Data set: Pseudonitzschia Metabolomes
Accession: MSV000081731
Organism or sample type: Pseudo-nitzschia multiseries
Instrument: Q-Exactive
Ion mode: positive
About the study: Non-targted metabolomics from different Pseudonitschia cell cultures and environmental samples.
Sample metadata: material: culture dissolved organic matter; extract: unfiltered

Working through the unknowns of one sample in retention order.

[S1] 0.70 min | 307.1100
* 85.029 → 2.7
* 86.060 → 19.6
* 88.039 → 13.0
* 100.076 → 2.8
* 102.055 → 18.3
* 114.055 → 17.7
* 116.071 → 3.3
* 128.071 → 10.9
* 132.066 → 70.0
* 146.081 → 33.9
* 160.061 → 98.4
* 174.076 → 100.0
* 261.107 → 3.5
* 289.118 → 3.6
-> Fragments with one fitting formula: 146.081 C6H12NO3+, 132.066 C5H10NO3+, 128.071 C6H10NO2+, 114.055 C5H8NO2+, 102.055 C4H8NO2+, 88.039 C3H6NO2+, 86.060 C4H8NO+. No formula scored well. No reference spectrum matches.

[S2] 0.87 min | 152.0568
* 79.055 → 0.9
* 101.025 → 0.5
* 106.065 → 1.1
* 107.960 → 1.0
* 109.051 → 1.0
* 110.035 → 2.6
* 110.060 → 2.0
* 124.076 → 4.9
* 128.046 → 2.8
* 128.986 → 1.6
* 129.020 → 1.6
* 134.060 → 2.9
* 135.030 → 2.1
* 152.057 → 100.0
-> Composition C5H6N5O+; not identified further.

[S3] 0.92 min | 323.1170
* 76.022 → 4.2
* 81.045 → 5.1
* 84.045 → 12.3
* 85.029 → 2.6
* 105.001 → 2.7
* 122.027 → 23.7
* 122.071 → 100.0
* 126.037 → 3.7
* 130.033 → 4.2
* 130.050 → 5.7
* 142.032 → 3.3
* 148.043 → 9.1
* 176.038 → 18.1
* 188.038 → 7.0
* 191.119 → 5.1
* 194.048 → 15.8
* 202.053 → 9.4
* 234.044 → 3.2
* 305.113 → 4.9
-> Ion formula probably C14H19N4O3S+. Confidence 0.59.
Chance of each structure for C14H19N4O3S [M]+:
0.21 Cc1ncc(C[n+]2csc(CCOC(=O)CO)c2C)c(N)n1
0.79 none of these
Peak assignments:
202.053: C8H12NO3S+
191.119: C11H15N2O+
188.038: C7H10NO3S+
176.038: C6H10NO3S+
148.043: C5H10NO2S+
130.050: C5H8NO3+
130.033: C5H8NOS+
122.071: C6H8N3+
122.027: C3H8NO2S+
84.045: C4H6NO+
81.045: C4H5N2+
76.022: C2H6NS+

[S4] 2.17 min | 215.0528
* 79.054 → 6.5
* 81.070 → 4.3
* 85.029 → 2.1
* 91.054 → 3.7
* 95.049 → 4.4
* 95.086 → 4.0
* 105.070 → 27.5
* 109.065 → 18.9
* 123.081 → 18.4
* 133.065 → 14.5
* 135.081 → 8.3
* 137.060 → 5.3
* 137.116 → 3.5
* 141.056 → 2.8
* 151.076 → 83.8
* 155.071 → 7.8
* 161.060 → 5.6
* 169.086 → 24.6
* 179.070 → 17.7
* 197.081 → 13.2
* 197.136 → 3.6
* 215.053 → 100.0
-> No formula scored well. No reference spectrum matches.

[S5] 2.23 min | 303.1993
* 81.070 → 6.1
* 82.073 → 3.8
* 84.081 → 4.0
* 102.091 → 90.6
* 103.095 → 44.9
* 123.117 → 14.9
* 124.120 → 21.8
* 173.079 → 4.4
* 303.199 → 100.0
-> [M+H]+ of C15H27NO5; best candidate, uncertain: CC1(C)CC(OC(=O)CCC(=O)O)CC(C)(C)N1CCO. The selected precursor is its M+1 isotope peak. Confidence 0.54.

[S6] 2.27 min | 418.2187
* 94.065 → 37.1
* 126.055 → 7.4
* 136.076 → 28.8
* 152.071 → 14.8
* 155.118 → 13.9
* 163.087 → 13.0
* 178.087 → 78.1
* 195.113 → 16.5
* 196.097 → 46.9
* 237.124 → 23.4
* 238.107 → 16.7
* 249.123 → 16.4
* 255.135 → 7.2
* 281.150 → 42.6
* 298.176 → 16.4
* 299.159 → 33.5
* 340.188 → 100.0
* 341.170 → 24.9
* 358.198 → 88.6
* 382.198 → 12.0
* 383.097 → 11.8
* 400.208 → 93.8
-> Ion C18H32N3O8+, likely [M+H]+ of C18H31N3O8; structure open. Confidence 0.79.
Peak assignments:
400.208: C18H30N3O7+ (loss of H2O)
382.198: C18H28N3O6+ (loss of 2 H2O)
358.198: C16H28N3O6+ (loss of C2H4O2)
341.170: C16H25N2O6+ (loss of C2H7NO2)
340.188: C16H26N3O5+ (loss of C2H6O3)
299.159: C14H23N2O5+
298.176: C14H24N3O4+
281.150: C14H21N2O4+
255.135: C12H19N2O4+
238.107: C12H16NO4+
237.124: C12H17N2O3+
196.097: C10H14NO3+
195.113: C10H15N2O2+
178.087: C10H12NO2+
163.087: C9H11N2O+
155.118: C8H15N2O+
152.071: C8H10NO2+
136.076: C8H10NO+
126.055: C6H8NO2+
94.065: C6H8N+

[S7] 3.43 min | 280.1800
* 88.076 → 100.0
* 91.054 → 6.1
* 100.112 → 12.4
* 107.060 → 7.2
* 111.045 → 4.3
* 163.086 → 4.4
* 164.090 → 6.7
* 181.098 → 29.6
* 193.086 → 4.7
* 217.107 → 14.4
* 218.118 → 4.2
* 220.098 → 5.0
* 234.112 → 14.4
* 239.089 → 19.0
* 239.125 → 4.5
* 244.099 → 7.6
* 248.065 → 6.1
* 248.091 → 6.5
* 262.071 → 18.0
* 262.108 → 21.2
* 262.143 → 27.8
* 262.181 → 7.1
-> Fragments with one fitting formula: 107.060 C6H7N2+, 100.112 C6H14N+, 91.054 C7H7+, 88.076 C4H10NO+. No formula scored well. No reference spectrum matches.

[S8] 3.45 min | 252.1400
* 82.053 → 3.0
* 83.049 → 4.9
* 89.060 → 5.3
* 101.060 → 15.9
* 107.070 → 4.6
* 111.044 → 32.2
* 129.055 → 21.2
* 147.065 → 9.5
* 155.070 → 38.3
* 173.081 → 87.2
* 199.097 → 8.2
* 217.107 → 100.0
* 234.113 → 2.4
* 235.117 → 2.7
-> No formula scored well. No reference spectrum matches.

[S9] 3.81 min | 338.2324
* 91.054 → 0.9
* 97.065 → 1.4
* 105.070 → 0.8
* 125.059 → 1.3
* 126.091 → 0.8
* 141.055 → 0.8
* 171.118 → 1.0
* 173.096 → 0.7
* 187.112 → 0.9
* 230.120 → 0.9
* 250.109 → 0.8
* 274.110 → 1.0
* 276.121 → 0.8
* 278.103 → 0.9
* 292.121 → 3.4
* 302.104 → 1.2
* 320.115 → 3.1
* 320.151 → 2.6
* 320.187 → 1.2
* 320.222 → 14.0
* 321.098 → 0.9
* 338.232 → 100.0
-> Ion formula probably C19H32NO4+. Confidence 0.89.
Peak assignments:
338.232: C19H32NO4+ precursor
320.222: C19H30NO3+ (loss of H2O)
173.096: C12H13O+
171.118: C13H15+
141.055: C7H9O3+
126.091: C7H12NO+
125.059: C7H9O2+
105.070: C8H9+
97.065: C6H9O+
91.054: C7H7+

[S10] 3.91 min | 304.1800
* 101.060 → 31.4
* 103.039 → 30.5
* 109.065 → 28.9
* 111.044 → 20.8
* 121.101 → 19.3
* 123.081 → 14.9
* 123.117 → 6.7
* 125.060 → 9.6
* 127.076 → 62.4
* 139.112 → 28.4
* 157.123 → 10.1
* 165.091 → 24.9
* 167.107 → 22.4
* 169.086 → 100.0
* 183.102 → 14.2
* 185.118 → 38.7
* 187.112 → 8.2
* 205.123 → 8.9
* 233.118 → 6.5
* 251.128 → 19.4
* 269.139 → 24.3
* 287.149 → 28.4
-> Fragments with one fitting formula: 157.123 C9H17O2+, 139.112 C9H15O+, 127.076 C7H11O2+, 125.060 C7H9O2+, 123.117 C9H15+, 123.081 C8H11O+, 121.101 C9H13+, 111.044 C6H7O2+, 109.065 C7H9O+, 103.039 C4H7O3+, 101.060 C5H9O2+. No formula scored well. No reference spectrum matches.

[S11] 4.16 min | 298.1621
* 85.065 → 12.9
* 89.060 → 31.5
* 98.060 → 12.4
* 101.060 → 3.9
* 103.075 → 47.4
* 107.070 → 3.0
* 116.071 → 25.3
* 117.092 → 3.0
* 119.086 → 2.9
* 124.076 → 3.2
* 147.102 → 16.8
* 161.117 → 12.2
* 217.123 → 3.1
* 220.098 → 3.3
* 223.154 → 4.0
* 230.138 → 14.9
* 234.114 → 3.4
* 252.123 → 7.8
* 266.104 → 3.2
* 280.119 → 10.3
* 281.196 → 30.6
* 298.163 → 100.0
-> Ion C13H25NNaO5+, likely [M+Na]+ of C13H25NO5; structure open. This ion alone may not settle the call. Confidence 0.80.
Peak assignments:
298.163: C13H25NNaO5+ precursor
230.138: C11H20NO4+ (loss of C2H5NaO)
223.154: C10H23O5+ (loss of C3H2NNa)
161.117: C8H17O3+
147.102: C7H15O3+
124.076: C7H10NO+
119.086: C9H11+
117.092: C6H13O2+
116.071: C5H10NO2+
107.070: C4H11O3+
103.075: C5H11O2+
101.060: C5H9O2+
98.060: C5H8NO+
89.060: C4H9O2+
85.065: C5H9O+

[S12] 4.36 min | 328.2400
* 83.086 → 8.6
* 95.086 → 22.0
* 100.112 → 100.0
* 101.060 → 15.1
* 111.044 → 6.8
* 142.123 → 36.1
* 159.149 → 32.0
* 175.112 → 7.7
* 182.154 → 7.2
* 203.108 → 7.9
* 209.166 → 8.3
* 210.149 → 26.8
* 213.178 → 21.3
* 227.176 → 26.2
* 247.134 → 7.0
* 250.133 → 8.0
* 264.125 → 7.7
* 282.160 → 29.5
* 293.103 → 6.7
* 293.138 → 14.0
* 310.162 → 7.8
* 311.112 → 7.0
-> Fragments with one fitting formula: 159.149 C8H19N2O+, 142.123 C8H16NO+, 111.044 C6H7O2+, 101.060 C5H9O2+, 100.112 C6H14N+, 95.086 C7H11+, 83.086 C6H11+. No formula scored well. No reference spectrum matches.

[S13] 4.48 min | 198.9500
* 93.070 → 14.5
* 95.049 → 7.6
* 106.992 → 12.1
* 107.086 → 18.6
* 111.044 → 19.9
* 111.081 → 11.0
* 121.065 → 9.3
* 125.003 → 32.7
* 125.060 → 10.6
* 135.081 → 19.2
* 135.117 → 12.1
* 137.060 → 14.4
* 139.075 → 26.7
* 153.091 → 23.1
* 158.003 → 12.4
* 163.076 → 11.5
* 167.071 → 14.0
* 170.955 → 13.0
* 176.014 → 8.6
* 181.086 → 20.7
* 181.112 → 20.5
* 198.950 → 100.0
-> Mass differences fit CO to 170.955. No formula scored well. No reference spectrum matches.

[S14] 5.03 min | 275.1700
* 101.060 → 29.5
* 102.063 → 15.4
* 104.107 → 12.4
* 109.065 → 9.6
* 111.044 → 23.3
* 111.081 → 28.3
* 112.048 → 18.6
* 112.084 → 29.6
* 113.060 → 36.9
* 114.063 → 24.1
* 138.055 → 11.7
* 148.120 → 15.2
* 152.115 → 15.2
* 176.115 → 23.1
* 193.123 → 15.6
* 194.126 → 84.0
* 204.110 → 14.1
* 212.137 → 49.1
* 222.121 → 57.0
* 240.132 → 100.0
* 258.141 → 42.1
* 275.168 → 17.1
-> Fragments with one fitting formula: 104.107 C5H14NO+. No formula scored well. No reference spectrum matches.

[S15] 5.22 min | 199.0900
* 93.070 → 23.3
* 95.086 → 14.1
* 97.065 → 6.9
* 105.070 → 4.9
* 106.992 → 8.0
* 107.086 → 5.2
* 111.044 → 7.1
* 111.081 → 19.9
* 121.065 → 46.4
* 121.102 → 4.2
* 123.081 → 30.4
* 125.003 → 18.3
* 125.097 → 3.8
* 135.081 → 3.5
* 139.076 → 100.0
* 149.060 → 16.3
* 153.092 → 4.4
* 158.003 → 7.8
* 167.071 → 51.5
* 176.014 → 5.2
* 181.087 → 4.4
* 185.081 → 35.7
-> Fragments with one fitting formula: 123.081 C8H11O+, 121.065 C8H9O+, 111.081 C7H11O+, 107.086 C8H11+, 97.065 C6H9O+, 95.086 C7H11+, 93.070 C7H9+. No formula scored well. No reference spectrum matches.

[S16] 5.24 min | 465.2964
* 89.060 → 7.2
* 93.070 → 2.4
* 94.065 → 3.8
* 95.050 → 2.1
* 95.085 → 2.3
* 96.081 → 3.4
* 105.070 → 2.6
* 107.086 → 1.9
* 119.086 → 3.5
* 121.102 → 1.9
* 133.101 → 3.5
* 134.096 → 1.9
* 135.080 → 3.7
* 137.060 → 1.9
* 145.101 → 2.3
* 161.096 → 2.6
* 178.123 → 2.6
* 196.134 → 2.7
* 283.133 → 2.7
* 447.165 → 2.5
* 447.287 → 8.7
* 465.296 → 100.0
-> Ion formula probably C25H41N2O6+. Confidence 0.59.
Peak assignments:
465.296: C25H41N2O6+ precursor
447.287: C25H39N2O5+ (loss of H2O)
196.134: C11H18NO2+
178.123: C11H16NO+
161.096: C11H13O+
145.101: C11H13+
137.060: C8H9O2+
135.080: C9H11O+
134.096: C9H12N+
133.101: C10H13+
121.102: C9H13+
119.086: C9H11+
107.086: C8H11+
105.070: C8H9+
96.081: C6H10N+
95.085: C7H11+
95.050: C6H7O+
94.065: C6H8N+
93.070: C7H9+

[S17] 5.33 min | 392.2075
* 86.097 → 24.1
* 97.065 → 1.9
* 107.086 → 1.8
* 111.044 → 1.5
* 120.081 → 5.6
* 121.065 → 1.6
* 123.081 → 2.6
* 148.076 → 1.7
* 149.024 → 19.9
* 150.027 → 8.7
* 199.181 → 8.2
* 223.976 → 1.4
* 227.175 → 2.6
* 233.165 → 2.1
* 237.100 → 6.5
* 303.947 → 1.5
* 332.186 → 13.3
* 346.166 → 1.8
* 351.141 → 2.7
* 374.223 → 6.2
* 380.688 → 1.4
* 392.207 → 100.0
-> Ion formula probably C21H30NO6+. Confidence 0.51.
Peak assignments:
392.207: C21H30NO6+ precursor
346.166: C19H24NO5+ (loss of C2H6O)
332.186: C19H26NO4+ (loss of C2H4O2)
237.100: C12H15NO4+•
149.024: C8H5O3+
148.076: C9H10NO+
123.081: C8H11O+
121.065: C8H9O+
120.081: C8H10N+
111.044: C6H7O2+
107.086: C8H11+
97.065: C6H9O+
86.097: C5H12N+

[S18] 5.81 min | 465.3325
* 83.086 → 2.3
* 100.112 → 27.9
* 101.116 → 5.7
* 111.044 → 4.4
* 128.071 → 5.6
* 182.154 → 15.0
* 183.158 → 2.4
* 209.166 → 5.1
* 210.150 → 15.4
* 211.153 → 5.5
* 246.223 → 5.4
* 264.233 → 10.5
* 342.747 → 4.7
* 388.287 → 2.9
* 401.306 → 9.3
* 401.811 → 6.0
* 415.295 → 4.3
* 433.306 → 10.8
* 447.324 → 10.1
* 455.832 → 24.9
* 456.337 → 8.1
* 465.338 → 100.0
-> Mass differences fit H2O to 447.324, CH4O to 433.306. Fragments with one fitting formula: 128.071 C6H10NO2+, 111.044 C6H7O2+, 100.112 C6H14N+, 83.086 C6H11+. No formula scored well. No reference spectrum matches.

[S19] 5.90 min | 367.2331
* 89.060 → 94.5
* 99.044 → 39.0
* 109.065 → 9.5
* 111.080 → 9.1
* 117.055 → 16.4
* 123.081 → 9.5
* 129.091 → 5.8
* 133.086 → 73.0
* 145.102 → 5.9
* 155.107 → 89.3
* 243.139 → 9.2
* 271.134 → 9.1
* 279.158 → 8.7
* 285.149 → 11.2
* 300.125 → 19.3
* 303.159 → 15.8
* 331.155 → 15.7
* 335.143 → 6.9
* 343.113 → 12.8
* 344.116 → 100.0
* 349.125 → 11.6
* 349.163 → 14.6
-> Ion formula probably C17H35O8+. This ion alone may not settle the call. Confidence 0.70.
Peak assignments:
155.107: C9H15O2+
145.102: C11H13+
133.086: C6H13O3+
129.091: C7H13O2+
123.081: C8H11O+
117.055: C5H9O3+
111.080: C7H11O+
109.065: C7H9O+
99.044: C5H7O2+
89.060: C4H9O2+

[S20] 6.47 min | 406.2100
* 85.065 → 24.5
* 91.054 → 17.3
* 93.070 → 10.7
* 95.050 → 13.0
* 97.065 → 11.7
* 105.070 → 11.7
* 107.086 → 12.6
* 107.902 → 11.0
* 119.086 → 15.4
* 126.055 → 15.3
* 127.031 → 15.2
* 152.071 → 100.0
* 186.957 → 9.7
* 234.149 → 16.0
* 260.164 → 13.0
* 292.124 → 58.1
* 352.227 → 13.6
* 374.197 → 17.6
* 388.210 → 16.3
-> Fragments with one fitting formula: 152.071 C8H10NO2+, 119.086 C9H11+, 107.086 C8H11+, 105.070 C8H9+, 97.065 C6H9O+, 95.050 C6H7O+, 93.070 C7H9+, 91.054 C7H7+, 85.065 C5H9O+. Possible markers: 91.054 (benzyl or tropylium). No formula scored well. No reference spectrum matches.

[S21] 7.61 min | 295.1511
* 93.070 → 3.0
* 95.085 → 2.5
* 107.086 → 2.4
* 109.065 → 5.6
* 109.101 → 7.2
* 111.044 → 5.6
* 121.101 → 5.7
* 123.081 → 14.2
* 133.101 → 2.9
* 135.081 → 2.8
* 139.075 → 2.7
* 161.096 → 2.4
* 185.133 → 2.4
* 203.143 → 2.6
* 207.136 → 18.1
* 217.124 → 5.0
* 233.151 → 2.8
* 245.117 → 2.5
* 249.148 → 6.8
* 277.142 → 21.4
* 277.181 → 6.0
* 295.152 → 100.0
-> Ion formula probably C14H24NaO5+. Confidence 0.59.
Peak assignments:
295.152: C14H24NaO5+ precursor
277.142: C14H22NaO4+ (loss of H2O)
233.151: C13H22NaO2+ (loss of CH2O3)
207.136: C11H20NaO2+ (loss of C3H4O3)
203.143: C14H19O+ (loss of H5NaO4)
161.096: C11H13O+
139.075: C8H11O2+
135.081: C9H11O+
133.101: C10H13+
123.081: C8H11O+
121.101: C9H13+
111.044: C6H7O2+
109.101: C8H13+
109.065: C7H9O+
107.086: C8H11+
95.085: C7H11+
93.070: C7H9+

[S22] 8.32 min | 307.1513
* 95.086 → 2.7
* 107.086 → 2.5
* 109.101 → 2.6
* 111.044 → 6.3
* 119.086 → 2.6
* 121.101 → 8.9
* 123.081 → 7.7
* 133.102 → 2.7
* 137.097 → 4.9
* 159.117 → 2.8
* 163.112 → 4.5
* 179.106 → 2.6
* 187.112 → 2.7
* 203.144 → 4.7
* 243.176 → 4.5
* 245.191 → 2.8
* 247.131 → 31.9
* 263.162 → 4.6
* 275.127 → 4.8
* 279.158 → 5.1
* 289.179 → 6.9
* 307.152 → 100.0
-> Ion C15H24NaO5+, likely [M+Na]+ of C15H24O5; structure open. A better scan would help confirm this. Confidence 0.91.
Peak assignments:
307.152: C15H24NaO5+ precursor
279.158: C14H24NaO4+ (loss of CO)
275.127: C14H20NaO4+ (loss of CH4O)
263.162: C14H24NaO3+ (loss of CO2)
247.131: C13H20NaO3+ (loss of C2H4O2)
203.144: C14H19O+
187.112: C13H15O+
179.106: C11H15O2+
163.112: C11H15O+
159.117: C12H15+
137.097: C9H13O+
133.102: C10H13+
123.081: C8H11O+
121.101: C9H13+
119.086: C9H11+
111.044: C6H7O2+
109.101: C8H13+
107.086: C8H11+
95.086: C7H11+
